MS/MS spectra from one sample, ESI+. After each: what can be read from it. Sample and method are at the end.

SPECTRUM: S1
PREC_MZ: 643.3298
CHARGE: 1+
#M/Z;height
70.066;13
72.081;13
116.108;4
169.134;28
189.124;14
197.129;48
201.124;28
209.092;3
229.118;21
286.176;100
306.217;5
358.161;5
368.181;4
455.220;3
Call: Best ion formula, uncertain: C28H47N6O11+. Eluted at 221 s.
Candidates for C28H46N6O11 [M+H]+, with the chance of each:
0.14 CCC(C)C(NC(=O)C(N)CC(=O)O)C(=O)NC(CCC(=O)O)C(=O)N1CCCC1C(=O)NCC(=O)NC(CC(C)C)C(=O)O (in silico)
0.86 something else
Peak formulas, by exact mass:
70.066 C4H8N+
72.081 C4H10N+
169.134 C9H17N2O+
189.124 C8H17N2O3+
197.129 C10H17N2O2+
201.124 C9H17N2O3+
229.118 C10H17N2O4+
286.176 C13H24N3O4+
306.217 C17H28N3O2+
358.161 C15H24N3O7+

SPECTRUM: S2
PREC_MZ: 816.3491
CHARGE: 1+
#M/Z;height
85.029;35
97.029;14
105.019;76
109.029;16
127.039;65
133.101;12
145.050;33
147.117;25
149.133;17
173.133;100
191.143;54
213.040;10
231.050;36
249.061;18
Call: Likely formula C34H54O21 ([M+NH4]+, ion C34H58NO21+). Eluted at 259 s.
Peak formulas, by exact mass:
85.029 C4H5O2+
97.029 C5H5O2+
105.019 C3H5O4+
109.029 C6H5O2+
127.039 C6H7O3+
133.101 C10H13+
145.050 C6H9O4+
147.117 C11H15+
149.133 C11H17+
173.133 C13H17+
191.143 C13H19O+
213.040 C9H9O6+
231.050 C9H11O7+
249.061 C9H13O8+

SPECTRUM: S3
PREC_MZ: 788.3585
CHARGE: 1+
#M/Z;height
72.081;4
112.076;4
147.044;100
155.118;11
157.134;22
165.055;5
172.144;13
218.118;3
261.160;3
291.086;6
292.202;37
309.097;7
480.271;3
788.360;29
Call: Fragments with one fitting formula: 172.144 C8H18N3O+, 157.134 C8H17N2O+, 155.118 C8H15N2O+. No formula scored well. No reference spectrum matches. Eluted at 229 s.

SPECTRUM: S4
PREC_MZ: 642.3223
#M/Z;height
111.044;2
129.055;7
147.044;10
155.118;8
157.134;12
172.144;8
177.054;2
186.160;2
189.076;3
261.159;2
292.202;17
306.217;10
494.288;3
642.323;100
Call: Best ion formula, uncertain: C30H48N3O12+. Eluted at 229 s.
Peak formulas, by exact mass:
111.044 C6H7O2+
129.055 C6H9O3+
147.044 C9H7O2+
155.118 C8H15N2O+
157.134 C8H17N2O+
172.144 C8H18N3O+
177.054 C10H9O3+
186.160 C9H20N3O+
189.076 C8H13O5+
292.202 C16H26N3O2+
306.217 C17H28N3O2+
642.323 precursor

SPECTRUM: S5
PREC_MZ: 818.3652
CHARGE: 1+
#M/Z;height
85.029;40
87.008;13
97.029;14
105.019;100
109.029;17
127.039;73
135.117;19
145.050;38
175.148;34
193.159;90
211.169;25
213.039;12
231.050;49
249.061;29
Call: Best ion formula, uncertain: C34H60NO21+. Eluted at 262 s.
Peak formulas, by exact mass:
85.029 C4H5O2+
87.008 C3H3O3+
97.029 C5H5O2+
105.019 C3H5O4+
109.029 C6H5O2+
127.039 C6H7O3+
135.117 C10H15+
145.050 C6H9O4+
175.148 C13H19+
193.159 C13H21O+
211.169 C13H23O2+
213.039 C9H9O6+
231.050 C9H11O7+
249.061 C9H13O8+

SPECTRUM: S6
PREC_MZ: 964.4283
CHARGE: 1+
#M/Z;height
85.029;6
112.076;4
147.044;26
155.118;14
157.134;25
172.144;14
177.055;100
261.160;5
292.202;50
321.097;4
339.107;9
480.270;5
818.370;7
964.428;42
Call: Fragments with one fitting formula: 172.144 C8H18N3O+, 157.134 C8H17N2O+, 155.118 C8H15N2O+, 85.029 C4H5O2+. No formula scored well. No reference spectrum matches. Eluted at 225 s.

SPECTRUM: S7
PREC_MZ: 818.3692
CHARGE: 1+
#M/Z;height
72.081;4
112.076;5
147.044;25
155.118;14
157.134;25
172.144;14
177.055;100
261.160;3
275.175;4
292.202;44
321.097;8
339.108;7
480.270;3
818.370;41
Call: Fragments with one fitting formula: 172.144 C8H18N3O+, 157.134 C8H17N2O+, 155.118 C8H15N2O+, 112.076 C6H10NO+. No formula scored well. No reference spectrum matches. Eluted at 225 s.

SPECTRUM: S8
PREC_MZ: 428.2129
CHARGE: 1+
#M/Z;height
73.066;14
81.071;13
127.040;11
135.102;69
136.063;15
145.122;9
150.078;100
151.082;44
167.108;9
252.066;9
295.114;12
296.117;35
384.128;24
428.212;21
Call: Fragments with one fitting formula: 150.078 C6H8N5+, 145.122 C8H17O2+, 135.102 C6H15O3+. No formula scored well. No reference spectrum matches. Eluted at 218 s.

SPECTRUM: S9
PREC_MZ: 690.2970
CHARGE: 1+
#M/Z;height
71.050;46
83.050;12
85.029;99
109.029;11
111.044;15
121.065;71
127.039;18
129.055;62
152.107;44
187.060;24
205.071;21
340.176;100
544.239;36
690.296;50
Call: Best ion formula, uncertain: C31H48NO16+. Eluted at 220 s.
Peak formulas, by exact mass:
71.050 C4H7O+
83.050 C5H7O+
85.029 C4H5O2+
109.029 C6H5O2+
111.044 C6H7O2+
121.065 C8H9O+
127.039 C6H7O3+
129.055 C6H9O3+
152.107 C9H14NO+
187.060 C8H11O5+
205.071 C8H13O6+
340.176 C17H26NO6+
544.239 C25H38NO12+
690.296 precursor

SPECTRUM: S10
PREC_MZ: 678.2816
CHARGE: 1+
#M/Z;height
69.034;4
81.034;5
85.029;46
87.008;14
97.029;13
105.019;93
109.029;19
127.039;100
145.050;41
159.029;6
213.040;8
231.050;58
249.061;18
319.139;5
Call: Best ion formula, uncertain: C26H48NO19+. Eluted at 260 s.
Peak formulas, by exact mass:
69.034 C4H5O+
81.034 C5H5O+
85.029 C4H5O2+
87.008 C3H3O3+
97.029 C5H5O2+
105.019 C3H5O4+
109.029 C6H5O2+
127.039 C6H7O3+
145.050 C6H9O4+
159.029 C6H7O5+
213.040 C9H9O6+
231.050 C9H11O7+
249.061 C9H13O8+
319.139 C14H23O8+

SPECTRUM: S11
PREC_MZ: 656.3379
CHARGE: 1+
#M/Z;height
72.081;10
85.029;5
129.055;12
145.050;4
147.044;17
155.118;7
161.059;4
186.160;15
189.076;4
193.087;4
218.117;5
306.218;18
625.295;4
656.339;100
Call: Best ion formula, uncertain: C31H50N3O12+. Eluted at 234 s.
Peak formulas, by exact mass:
72.081 C4H10N+
85.029 C4H5O2+
129.055 C6H9O3+
145.050 C6H9O4+
147.044 C9H7O2+
155.118 C8H15N2O+
161.059 C10H9O2+
186.160 C9H20N3O+
189.076 C8H13O5+
193.087 C11H13O3+
306.218 C17H28N3O2+
656.339 precursor

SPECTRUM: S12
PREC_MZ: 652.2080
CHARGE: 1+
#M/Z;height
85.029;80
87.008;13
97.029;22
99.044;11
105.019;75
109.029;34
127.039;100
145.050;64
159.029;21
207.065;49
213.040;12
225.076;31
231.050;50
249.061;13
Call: Likely formula C26H34O18 ([M+NH4]+, ion C26H38NO18+). Eluted at 222 s.
Peak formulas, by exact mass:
85.029 C4H5O2+
87.008 C3H3O3+
97.029 C5H5O2+
99.044 C5H7O2+
105.019 C3H5O4+
109.029 C6H5O2+
127.039 C6H7O3+
145.050 C6H9O4+
159.029 C6H7O5+
207.065 C11H11O4+
213.040 C9H9O6+
225.076 C11H13O5+
231.050 C9H11O7+
249.061 C9H13O8+

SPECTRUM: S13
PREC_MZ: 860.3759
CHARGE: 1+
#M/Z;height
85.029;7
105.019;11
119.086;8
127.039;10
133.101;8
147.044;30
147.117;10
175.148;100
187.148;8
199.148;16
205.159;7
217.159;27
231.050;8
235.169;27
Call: Best ion formula, uncertain: C36H62NO22+. Eluted at 232 s.
Peak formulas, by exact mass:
85.029 C4H5O2+
105.019 C3H5O4+
119.086 C9H11+
127.039 C6H7O3+
133.101 C10H13+
147.044 C9H7O2+
147.117 C11H15+
175.148 C13H19+
187.148 C14H19+
199.148 C15H19+
205.159 C14H21O+
217.159 C15H21O+
231.050 C9H11O7+
235.169 C15H23O2+

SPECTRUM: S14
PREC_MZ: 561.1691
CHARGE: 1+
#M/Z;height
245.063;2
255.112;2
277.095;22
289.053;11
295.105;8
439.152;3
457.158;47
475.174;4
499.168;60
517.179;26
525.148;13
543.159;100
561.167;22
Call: Likely formula C24H30N2O12 ([M+Na]+, ion C24H30N2NaO12+). Another ion of the same compound would help confirm this. Eluted at 251 s.
Peak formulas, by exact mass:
277.095 C15H14N2NaO2+
457.158 C21H26N2NaO8+
499.168 C23H28N2NaO9+ (loss of CH2O3)
517.179 C23H30N2NaO10+ (loss of CO2)
543.159 C24H28N2NaO11+ (loss of H2O)
561.167 precursor

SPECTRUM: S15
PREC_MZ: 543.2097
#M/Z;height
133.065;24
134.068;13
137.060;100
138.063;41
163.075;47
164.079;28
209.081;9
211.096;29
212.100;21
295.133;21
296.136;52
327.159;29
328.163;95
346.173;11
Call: Best ion formula, uncertain: C25H36NO10S+. What was isolated is the M+1 isotope of that ion. Eluted at 254 s.

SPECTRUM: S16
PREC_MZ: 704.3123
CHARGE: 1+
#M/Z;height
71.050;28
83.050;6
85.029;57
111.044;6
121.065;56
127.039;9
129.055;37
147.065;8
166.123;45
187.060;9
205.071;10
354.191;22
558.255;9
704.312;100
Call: Likely formula C32H49NO16 ([M+H]+, ion C32H50NO16+). Class: Organooxygen compounds. Eluted at 222 s.
Peak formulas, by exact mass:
71.050 C4H7O+
83.050 C5H7O+
85.029 C4H5O2+
111.044 C6H7O2+
121.065 C8H9O+
127.039 C6H7O3+
129.055 C6H9O3+
147.065 C6H11O4+
166.123 C10H16NO+
187.060 C8H11O5+
205.071 C8H13O6+
354.191 C18H28NO6+
558.255 C26H40NO12+
704.312 precursor

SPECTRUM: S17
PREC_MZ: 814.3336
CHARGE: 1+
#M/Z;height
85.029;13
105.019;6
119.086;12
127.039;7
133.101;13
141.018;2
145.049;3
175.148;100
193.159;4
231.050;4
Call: Fragments with one fitting formula: 133.101 C10H13+, 127.039 C6H7O3+, 119.086 C9H11+, 105.019 C3H5O4+, 85.029 C4H5O2+. No formula scored well. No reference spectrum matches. Eluted at 274 s.

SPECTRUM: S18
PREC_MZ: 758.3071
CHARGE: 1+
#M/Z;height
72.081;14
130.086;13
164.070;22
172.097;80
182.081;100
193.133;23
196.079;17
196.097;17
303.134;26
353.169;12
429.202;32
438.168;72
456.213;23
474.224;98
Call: Fragments with one fitting formula: 172.097 C8H14NO3+, 130.086 C6H12NO2+. No formula scored well. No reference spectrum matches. Eluted at 248 s.

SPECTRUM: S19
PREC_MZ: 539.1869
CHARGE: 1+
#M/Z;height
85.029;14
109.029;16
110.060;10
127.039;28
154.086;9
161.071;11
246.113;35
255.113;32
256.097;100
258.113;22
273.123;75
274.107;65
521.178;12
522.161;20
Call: Likely formula C24H30N2O12 ([M+H]+, ion C24H31N2O12+). Eluted at 251 s.
Peak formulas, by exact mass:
85.029 C4H5O2+
109.029 C6H5O2+
110.060 C6H8NO+
127.039 C6H7O3+
154.086 C8H12NO2+
161.071 C9H9N2O+
246.113 C14H16NO3+
255.113 C15H15N2O2+
256.097 C15H14NO3+
258.113 C15H16NO3+
273.123 C15H17N2O3+
274.107 C15H16NO4+
521.178 C24H29N2O11+ (loss of H2O)
522.161 C24H28NO12+ (loss of NH3)

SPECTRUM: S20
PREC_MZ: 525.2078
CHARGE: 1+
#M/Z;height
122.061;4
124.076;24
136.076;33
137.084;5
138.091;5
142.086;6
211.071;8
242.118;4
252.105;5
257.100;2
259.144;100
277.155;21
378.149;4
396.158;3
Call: Ranked ion formulas (unconfirmed): C24H33N2O11+ (score 0.52, explains 80%). If C24H33N2O11+: peaks explained: 277.155 C15H21N2O3+, 259.144 C15H19N2O2+, 242.118 C15H16NO2+, 211.071 C9H11N2O4+, 142.086 C7H12NO2+, 138.091 C8H12NO+, 136.076 C8H10NO+, 124.076 C7H10NO+. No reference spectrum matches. Eluted at 248 s.

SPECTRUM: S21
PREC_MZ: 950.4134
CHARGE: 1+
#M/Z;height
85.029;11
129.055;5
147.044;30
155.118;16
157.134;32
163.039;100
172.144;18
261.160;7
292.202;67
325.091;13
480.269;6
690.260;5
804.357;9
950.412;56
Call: Fragments with one fitting formula: 172.144 C8H18N3O+, 157.134 C8H17N2O+, 155.118 C8H15N2O+, 129.055 C6H9O3+, 85.029 C4H5O2+. No formula scored well. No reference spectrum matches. Eluted at 218 s.

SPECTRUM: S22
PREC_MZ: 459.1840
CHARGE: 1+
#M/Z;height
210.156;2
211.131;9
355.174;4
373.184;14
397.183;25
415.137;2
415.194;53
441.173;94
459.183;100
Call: Likely formula C19H32O11 ([M+Na]+, ion C19H32NaO11+). This scan alone may not settle the call. Eluted at 271 s.
Peak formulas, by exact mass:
211.131 C10H20NaO3+
373.184 C16H30NaO8+ (loss of C3H2O3)
397.183 C18H30NaO8+ (loss of CH2O3)
415.194 C18H32NaO9+ (loss of CO2)
441.173 C19H30NaO10+ (loss of H2O)
459.183 precursor

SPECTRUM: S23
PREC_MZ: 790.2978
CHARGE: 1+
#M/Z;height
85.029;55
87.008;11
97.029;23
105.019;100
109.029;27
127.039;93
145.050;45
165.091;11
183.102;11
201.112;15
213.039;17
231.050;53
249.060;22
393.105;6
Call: Likely formula C31H48O22 ([M+NH4]+, ion C31H52NO22+). Eluted at 270 s.
Candidates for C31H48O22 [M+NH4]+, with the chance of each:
0.05 COc1ccc(OC2OC(CO)C(OC3OC(CO)C(OC4OC(CO)C(OC5OC(CO)C(O)C(O)C5O)C(O)C4O)C(O)C3O)C(O)C2O)cc1
0.04 Cc1ccc(OC2OC(CO)C(OC3OC(CO)C(O)C(O)C3O)C(O)C2O)c(OC2OC(CO)C(OC3OC(CO)C(O)C(O)C3O)C(O)C2O)c1
0.04 OCc1ccccc1OC1OC(CO)C(OC2OC(CO)C(OC3OC(CO)C(OC4OC(CO)C(O)C(O)C4O)C(O)C3O)C(O)C2O)C(O)C1O
0.87 something else
Peak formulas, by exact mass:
85.029 C4H5O2+
87.008 C3H3O3+
97.029 C5H5O2+
105.019 C3H5O4+
109.029 C6H5O2+
127.039 C6H7O3+
145.050 C6H9O4+
165.091 C10H13O2+
183.102 C10H15O3+
201.112 C10H17O4+
213.039 C9H9O6+
231.050 C9H11O7+
249.060 C9H13O8+

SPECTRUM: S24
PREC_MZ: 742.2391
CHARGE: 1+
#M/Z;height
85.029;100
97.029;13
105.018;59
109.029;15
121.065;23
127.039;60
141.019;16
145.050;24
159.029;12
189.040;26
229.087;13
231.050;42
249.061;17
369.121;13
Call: Fragments with one fitting formula: 159.029 C6H7O5+, 145.050 C6H9O4+, 141.019 C6H5O4+, 127.039 C6H7O3+, 109.029 C6H5O2+, 105.018 C3H5O4+, 85.029 C4H5O2+. No formula scored well. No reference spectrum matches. Eluted at 223 s.

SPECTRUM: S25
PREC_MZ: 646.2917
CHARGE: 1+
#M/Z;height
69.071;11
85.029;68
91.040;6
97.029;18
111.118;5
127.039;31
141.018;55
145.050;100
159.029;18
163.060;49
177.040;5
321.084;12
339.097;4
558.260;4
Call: Likely formula C26H44O17 ([M+NH4]+, ion C26H48NO17+). Eluted at 279 s.
Peak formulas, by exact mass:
69.071 C5H9+
85.029 C4H5O2+
91.040 C3H7O3+
97.029 C5H5O2+
111.118 C8H15+
127.039 C6H7O3+
141.018 C6H5O4+
145.050 C6H9O4+
159.029 C6H7O5+
163.060 C6H11O5+
177.040 C6H9O6+
321.084 C15H15NO7+•

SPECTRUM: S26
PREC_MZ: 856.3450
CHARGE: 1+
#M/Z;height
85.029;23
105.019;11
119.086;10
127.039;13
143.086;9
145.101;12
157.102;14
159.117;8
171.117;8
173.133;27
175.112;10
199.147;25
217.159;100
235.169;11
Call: Fragments with one fitting formula: 173.133 C13H17+, 171.117 C13H15+, 159.117 C12H15+, 157.102 C12H13+, 145.101 C11H13+, 143.086 C11H11+, 127.039 C6H7O3+, 119.086 C9H11+, 105.019 C3H5O4+, 85.029 C4H5O2+. No formula scored well. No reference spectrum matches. Eluted at 264 s.

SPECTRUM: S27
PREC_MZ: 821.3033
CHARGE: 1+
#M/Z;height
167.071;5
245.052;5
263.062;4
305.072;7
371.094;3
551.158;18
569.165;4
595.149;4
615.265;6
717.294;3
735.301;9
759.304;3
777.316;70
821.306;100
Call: Likely formula C34H54O21 ([M+Na]+, ion C34H54NaO21+). Another ion of the same compound would help confirm this. Eluted at 259 s.
Peak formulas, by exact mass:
167.071 C9H11O3+
245.052 C6H13O10+
305.072 C8H17O12+
551.158 C20H32NaO16+
595.149 C21H32NaO18+
717.294 C31H50NaO17+
777.316 C33H54NaO19+ (loss of CO2)
821.306 precursor

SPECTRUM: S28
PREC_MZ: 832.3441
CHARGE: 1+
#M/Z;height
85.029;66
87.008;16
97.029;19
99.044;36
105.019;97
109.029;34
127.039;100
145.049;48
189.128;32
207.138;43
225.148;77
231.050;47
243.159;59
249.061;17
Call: Fragments with one fitting formula: 145.049 C6H9O4+, 127.039 C6H7O3+, 109.029 C6H5O2+, 105.019 C3H5O4+, 99.044 C5H7O2+, 97.029 C5H5O2+, 87.008 C3H3O3+, 85.029 C4H5O2+. No formula scored well. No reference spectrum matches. Eluted at 221 s.

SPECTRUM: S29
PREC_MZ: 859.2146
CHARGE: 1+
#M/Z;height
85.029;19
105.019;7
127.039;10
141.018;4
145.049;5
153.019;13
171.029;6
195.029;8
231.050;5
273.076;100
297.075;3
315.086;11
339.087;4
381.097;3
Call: Best ion formula, uncertain: C36H43O24+. Eluted at 277 s.
Peak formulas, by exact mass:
85.029 C4H5O2+
105.019 C3H5O4+
127.039 C6H7O3+
145.049 C6H9O4+
153.019 C7H5O4+
171.029 C7H7O5+
195.029 C9H7O5+
231.050 C9H11O7+
273.076 C15H13O5+
315.086 C17H15O6+
339.087 C19H15O6+

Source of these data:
Source given for the study: Viridiplantae
Mass spectrometer: Orbitrap Fusion
Setting: botanical garden, adult live plants
Title: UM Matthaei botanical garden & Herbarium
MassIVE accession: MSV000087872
